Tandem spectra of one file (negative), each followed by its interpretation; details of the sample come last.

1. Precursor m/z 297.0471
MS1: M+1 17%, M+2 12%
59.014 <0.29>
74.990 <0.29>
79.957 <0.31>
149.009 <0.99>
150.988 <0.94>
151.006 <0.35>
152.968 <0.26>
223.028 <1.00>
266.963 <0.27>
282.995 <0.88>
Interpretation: Precursor loses C6H10O4 to 150.988. Formula candidates: C10H17O6S2- 0.66. The first would be C10H18O6S2 as [M-H]-. Under C10H17O6S2-: peaks explained: 223.028 C7H11O6S-, 152.968 C3H5O3S2-, 151.006 C4H7O4S-, 150.988 C4H7O2S2-, 74.990 C2H3OS-, 59.014 C2H3O2-. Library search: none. tR 1.0 min. Energy setting: 35.

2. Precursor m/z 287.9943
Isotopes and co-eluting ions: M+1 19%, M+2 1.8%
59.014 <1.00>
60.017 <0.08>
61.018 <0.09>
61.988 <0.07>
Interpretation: Fragments with one fitting formula: 59.014 C2H3O2-. Formula candidates: C8H8N3O5P2- 0.25. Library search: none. tR 0.9 min. Energy setting: 35.

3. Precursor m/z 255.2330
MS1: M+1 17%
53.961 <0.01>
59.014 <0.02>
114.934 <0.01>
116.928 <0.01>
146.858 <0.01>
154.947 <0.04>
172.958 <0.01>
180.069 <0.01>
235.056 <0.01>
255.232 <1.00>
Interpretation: Ion formula probably C16H31O2-. tR 0.9 min. Energy setting: 35.

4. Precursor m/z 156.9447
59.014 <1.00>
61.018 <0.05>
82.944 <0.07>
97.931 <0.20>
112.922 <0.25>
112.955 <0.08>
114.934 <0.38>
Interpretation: Probably not a sample metabolite as such: nickel adduct ion, NiC5H2NNa-. The spectrum may be mixed. tR 0.9 min. Energy setting: 35.

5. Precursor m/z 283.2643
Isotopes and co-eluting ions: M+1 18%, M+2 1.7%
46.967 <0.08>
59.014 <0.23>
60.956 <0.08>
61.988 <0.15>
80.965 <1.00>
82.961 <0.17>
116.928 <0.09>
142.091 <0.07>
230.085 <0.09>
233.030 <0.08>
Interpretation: Ion formula probably C18H35O2-. Much of the strong signal is not assigned to this ion. tR 0.9 min. Energy setting: 35.

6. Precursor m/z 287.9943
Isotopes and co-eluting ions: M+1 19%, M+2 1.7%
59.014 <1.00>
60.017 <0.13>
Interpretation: Fragments with one fitting formula: 59.014 C2H3O2-. Formula candidates: C8H8N3O5P2- 0.11. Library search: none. tR 0.9 min. Energy setting: 35.

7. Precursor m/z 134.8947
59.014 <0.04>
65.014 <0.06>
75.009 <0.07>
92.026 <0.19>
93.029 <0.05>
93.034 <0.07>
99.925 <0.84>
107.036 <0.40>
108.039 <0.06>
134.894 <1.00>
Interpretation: Formula: undetermined. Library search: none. tR 0.9 min. Energy setting: 35.

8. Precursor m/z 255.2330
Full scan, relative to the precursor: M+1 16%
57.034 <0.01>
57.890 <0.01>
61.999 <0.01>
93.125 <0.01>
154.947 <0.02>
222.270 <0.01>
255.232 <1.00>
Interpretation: C16H31O2-; most likely C16H32O2 as [M-H]-. No structure assigned. tR 1.0 min. Energy setting: 35.

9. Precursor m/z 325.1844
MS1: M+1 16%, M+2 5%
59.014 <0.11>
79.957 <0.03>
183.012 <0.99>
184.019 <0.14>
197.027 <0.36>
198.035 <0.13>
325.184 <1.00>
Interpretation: Tentatively 4-dodecan-6-ylbenzenesulfonic acid, CCCCCCC(CCCCC)c1ccc(S(=O)(=O)O)cc1 or a related isomer (C18H30O3S, [M-H]-). Class: Benzene and substituted derivatives. tR 0.8 min. Energy setting: 35.
Ranked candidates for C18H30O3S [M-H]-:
  4-dodecan-3-ylbenzenesulfonic acid, CCCCCCCCCC(CC)c1ccc(S(=O)(=O)O)cc1 0.30
  4-dodecan-2-ylbenzenesulfonic acid, CCCCCCCCCCC(C)c1ccc(S(=O)(=O)O)cc1 0.09
  4-dodecan-6-ylbenzenesulfonic acid, CCCCCCC(CCCCC)c1ccc(S(=O)(=O)O)cc1 0.03
  4-(4,6,8-trimethylnonan-3-yl)benzenesulfonic acid, CCC(c1ccc(S(=O)(=O)O)cc1)C(C)CC(C)CC(C)C 0.03
  none of these 0.55
Fragment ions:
  59.014: C2H3O2-
  183.012: C8H7O3S-
  184.019: C8H8O3S-•
  197.027: C9H9O3S-
  198.035: C9H10O3S-•
  325.184: precursor

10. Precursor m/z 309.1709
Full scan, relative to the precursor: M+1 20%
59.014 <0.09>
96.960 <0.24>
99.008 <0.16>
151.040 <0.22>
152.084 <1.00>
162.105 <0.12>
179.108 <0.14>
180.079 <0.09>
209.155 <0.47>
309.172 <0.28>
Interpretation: C17H25O5-; most likely C17H26O5 as [M-H]-. No structure assigned. tR 0.8 min. Energy setting: 35.
Fragment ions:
  59.014: C2H3O2-
  99.008: C4H3O3-
  151.040: C8H7O3-
  152.084: C9H12O2-•
  162.105: C11H14O-•
  179.108: C11H15O2-
  209.155: C13H21O2-
  309.172: precursor

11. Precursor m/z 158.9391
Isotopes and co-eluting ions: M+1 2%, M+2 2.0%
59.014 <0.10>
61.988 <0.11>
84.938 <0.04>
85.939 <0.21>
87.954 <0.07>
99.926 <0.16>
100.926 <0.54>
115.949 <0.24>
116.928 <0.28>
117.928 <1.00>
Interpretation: Likely inorganic or metal-containing ion. tR 0.8 min. Energy setting: 35.

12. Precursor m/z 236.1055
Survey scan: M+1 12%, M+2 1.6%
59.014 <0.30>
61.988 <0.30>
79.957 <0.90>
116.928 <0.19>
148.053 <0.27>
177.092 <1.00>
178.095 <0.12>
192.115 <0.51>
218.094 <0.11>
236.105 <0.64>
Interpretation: Precursor loses H2O to 218.094, CO2 to 192.115. Fragments with one fitting formula: 59.014 C2H3O2-. Formula: undetermined. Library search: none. tR 0.9 min. Energy setting: 35.

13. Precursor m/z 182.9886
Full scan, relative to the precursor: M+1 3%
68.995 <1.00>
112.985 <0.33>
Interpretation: Composition C3HF6O2-; not identified further. A better scan would help confirm this. tR 0.9 min. Energy setting: 35.
Fragment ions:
  68.995: CF3-
  112.985: C2F3O2-

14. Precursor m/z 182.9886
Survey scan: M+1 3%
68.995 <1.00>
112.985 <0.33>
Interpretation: Composition C3HF6O2-; not identified further. A better scan would help confirm this. tR 1.0 min. Energy setting: 35.
Fragment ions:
  68.995: CF3-
  112.985: C2F3O2-

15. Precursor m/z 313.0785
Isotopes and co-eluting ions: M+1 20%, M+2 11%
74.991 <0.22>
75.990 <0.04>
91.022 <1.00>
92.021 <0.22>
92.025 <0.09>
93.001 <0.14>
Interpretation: Formula candidates: C11H21O6S2- 0.41; C14H18ClN2O2S- 0.12. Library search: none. tR 1.0 min. Energy setting: 35.

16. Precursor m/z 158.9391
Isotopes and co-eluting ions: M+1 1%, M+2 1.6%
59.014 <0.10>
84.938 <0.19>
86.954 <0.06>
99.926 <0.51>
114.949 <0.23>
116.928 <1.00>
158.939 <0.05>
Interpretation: Likely inorganic or metal-containing ion. tR 0.8 min. Energy setting: 35.

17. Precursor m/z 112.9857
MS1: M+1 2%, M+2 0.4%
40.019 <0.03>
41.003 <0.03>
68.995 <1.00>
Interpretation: [M-H]- of C2HF3O2, probably Trifluoroacetic acid, O=C(O)C(F)(F)F. Class: Carboxylic acids and derivatives. tR 0.9 min. Energy setting: 35.
Ranked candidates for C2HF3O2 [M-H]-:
  Trifluoroacetic acid, O=C(O)C(F)(F)F 0.82
  none of these 0.18
Fragment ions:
  68.995: CF3-

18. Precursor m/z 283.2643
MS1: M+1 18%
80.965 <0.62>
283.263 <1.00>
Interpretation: Ion formula probably C18H35O2-. tR 0.9 min. Energy setting: 35.

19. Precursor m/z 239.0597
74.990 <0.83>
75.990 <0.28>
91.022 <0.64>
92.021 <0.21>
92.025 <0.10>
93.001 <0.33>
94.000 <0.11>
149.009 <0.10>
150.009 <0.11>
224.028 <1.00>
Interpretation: Precursor loses C6H10O4 to 93.001. Formula: undetermined. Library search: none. tR 1.0 min. Energy setting: 35.

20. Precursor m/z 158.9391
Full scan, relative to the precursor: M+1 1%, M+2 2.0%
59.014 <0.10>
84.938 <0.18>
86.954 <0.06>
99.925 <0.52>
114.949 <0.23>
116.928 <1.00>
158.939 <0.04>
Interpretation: Likely inorganic or metal-containing ion. tR 1.0 min. Energy setting: 35.

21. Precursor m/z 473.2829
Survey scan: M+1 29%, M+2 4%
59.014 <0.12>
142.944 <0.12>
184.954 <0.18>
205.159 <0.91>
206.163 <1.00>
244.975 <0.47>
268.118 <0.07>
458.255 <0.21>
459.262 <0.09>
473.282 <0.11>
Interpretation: C28H42O4P-; most likely C28H43O4P as [M-H]-. No structure assigned. Much of the strong signal is not assigned to this ion. tR 1.0 min. Energy setting: 35.

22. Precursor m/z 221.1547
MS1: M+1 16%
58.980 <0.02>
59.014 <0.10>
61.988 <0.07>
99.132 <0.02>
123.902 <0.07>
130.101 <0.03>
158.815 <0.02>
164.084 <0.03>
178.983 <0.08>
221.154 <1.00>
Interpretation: Composition C14H21O2-; not identified further. tR 0.9 min. Energy setting: 35.

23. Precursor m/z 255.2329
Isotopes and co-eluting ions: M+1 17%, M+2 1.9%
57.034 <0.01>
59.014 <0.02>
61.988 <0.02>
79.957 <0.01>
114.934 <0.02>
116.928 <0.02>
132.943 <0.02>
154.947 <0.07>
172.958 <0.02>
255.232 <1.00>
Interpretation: Composition C16H31O2-; not identified further. tR 0.8 min. Energy setting: 35.

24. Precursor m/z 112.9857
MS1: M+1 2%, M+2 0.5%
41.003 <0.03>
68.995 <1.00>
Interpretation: [M-H]- of C2HF3O2, probably Trifluoroacetic acid, O=C(O)C(F)(F)F. Class: Carboxylic acids and derivatives. tR 1.0 min. Energy setting: 35.
Ranked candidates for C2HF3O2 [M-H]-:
  Trifluoroacetic acid, O=C(O)C(F)(F)F 0.82
  none of these 0.18
Fragment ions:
  68.995: CF3-

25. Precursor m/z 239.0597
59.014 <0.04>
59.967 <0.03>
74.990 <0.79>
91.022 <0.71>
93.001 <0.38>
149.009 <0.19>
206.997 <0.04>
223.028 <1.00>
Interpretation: Precursor loses C6H10O4 to 93.001. Formula candidates: C8H15O6S- 0.87. The first would be C8H16O6S as [M-H]-. Under C8H15O6S-: assigned ions: 223.028 C7H11O6S-, 149.009 C4H5O6-, 93.001 C2H5O2S-, 91.022 C3H7OS-, 74.990 C2H3OS-. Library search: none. tR 0.9 min. Energy setting: 35.

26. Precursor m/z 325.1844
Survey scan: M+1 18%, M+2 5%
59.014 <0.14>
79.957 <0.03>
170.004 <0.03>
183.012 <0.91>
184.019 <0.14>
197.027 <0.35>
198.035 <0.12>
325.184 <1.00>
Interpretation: Tentatively 4-dodecan-6-ylbenzenesulfonic acid, CCCCCCC(CCCCC)c1ccc(S(=O)(=O)O)cc1 or a related isomer (C18H30O3S, [M-H]-). Class: Benzene and substituted derivatives. tR 0.9 min. Energy setting: 35.
Ranked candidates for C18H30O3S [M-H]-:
  4-dodecan-3-ylbenzenesulfonic acid, CCCCCCCCCC(CC)c1ccc(S(=O)(=O)O)cc1 0.30
  4-dodecan-2-ylbenzenesulfonic acid, CCCCCCCCCCC(C)c1ccc(S(=O)(=O)O)cc1 0.09
  4-dodecan-6-ylbenzenesulfonic acid, CCCCCCC(CCCCC)c1ccc(S(=O)(=O)O)cc1 0.03
  4-(4,6,8-trimethylnonan-3-yl)benzenesulfonic acid, CCC(c1ccc(S(=O)(=O)O)cc1)C(C)CC(C)CC(C)C 0.03
  none of these 0.55
Fragment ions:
  59.014: C2H3O2-
  183.012: C8H7O3S-
  184.019: C8H8O3S-•
  197.027: C9H9O3S-
  198.035: C9H10O3S-•
  325.184: precursor

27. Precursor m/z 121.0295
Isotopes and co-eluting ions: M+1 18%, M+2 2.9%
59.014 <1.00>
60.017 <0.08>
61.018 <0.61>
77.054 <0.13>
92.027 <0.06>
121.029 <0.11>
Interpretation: C7H5O2-; most likely C7H6O2 as [M-H]-. No structure assigned. tR 0.8 min. Energy setting: 35.

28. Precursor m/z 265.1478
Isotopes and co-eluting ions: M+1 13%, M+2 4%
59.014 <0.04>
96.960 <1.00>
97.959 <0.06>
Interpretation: Likely Dodecyl sulfate, CCCCCCCCCCCCOS(=O)(=O)O or a close isomer (C12H26O4S, [M-H]-). tR 1.0 min. Energy setting: 35.
Ranked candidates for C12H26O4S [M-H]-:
  Dodecyl sulfate, CCCCCCCCCCCCOS(=O)(=O)O 0.80
  none of these 0.20
Fragment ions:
  96.960: HO4S-

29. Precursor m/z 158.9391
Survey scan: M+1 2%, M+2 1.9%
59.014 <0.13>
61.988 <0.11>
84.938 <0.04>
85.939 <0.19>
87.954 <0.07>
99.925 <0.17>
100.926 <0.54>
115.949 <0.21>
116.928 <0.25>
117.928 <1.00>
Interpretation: Likely inorganic or metal-containing ion. tR 0.9 min. Energy setting: 35.

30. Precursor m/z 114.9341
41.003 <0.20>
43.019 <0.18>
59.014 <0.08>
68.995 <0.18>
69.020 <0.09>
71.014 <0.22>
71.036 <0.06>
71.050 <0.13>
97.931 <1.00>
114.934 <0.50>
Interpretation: Formula: undetermined. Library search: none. The spectrum may be mixed. tR 0.9 min. Energy setting: 35.

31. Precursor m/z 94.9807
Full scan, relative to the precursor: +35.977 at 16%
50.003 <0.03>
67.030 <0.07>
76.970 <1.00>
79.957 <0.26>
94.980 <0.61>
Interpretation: Likely inorganic or metal-containing ion. tR 0.9 min. Energy setting: 35.

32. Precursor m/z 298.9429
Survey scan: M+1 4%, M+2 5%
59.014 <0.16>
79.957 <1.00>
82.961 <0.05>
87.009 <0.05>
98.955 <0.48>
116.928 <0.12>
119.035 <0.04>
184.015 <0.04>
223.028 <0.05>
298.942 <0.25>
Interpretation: Likely inorganic or metal-containing ion. tR 0.8 min. Energy setting: 35.

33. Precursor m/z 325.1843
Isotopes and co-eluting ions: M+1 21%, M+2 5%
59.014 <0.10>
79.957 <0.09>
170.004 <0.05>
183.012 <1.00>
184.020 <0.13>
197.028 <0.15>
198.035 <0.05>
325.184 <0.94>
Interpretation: Tentatively 4-dodecan-6-ylbenzenesulfonic acid, CCCCCCC(CCCCC)c1ccc(S(=O)(=O)O)cc1 or a related isomer (C18H30O3S, [M-H]-). Class: Benzene and substituted derivatives. tR 1.0 min. Energy setting: 35.
Ranked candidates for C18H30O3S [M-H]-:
  4-dodecan-3-ylbenzenesulfonic acid, CCCCCCCCCC(CC)c1ccc(S(=O)(=O)O)cc1 0.30
  4-dodecan-2-ylbenzenesulfonic acid, CCCCCCCCCCC(C)c1ccc(S(=O)(=O)O)cc1 0.09
  4-dodecan-6-ylbenzenesulfonic acid, CCCCCCC(CCCCC)c1ccc(S(=O)(=O)O)cc1 0.03
  4-(4,6,8-trimethylnonan-3-yl)benzenesulfonic acid, CCC(c1ccc(S(=O)(=O)O)cc1)C(C)CC(C)CC(C)C 0.03
  none of these 0.55
Fragment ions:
  59.014: C2H3O2-
  183.012: C8H7O3S-
  184.020: C8H8O3S-•
  197.028: C9H9O3S-
  325.184: precursor

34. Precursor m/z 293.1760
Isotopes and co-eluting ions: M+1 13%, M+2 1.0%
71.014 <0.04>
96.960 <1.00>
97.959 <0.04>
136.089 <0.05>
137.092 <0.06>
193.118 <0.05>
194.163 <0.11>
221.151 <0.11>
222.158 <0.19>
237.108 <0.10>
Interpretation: Composition C17H25O4-; not identified further. A better scan would help confirm this. Much of the strong signal is not assigned to this ion. tR 0.9 min. Energy setting: 35.

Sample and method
Species: Homo sapiens
Instrument: Thermo Orbitrap Fusion Lumos Tribrid
Preparation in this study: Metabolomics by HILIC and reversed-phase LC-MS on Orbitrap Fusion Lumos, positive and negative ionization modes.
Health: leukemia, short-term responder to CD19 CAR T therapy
Treatment: rapamycin (mTOR inhibitor)
Material: CAR-T cells
Method: HILIC negative mode
Data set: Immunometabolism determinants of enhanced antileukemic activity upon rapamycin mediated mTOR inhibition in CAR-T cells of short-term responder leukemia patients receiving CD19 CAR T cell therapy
